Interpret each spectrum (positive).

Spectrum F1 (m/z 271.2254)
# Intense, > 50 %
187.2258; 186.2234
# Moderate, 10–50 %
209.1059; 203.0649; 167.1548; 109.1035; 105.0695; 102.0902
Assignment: No confident formula. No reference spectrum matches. tR 6.3 min.

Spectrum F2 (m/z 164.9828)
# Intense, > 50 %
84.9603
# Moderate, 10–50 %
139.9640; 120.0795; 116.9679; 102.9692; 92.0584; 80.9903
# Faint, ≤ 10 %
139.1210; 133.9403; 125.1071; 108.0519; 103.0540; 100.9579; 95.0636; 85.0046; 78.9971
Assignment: No confident formula. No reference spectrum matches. tR 1.4 min.

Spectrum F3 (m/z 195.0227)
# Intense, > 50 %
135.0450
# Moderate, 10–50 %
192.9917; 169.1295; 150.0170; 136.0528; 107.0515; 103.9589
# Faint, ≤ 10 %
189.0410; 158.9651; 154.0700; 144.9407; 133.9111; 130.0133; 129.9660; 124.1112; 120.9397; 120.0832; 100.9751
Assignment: Mass differences fit C3H9NO2 to 103.9589. No confident formula. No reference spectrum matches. tR 1.7 min.

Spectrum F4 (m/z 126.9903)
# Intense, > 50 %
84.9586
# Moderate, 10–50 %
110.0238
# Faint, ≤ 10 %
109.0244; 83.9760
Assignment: Reads as inorganic or metal-containing ion. tR 2.0 min.

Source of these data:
Instrument: maXis
This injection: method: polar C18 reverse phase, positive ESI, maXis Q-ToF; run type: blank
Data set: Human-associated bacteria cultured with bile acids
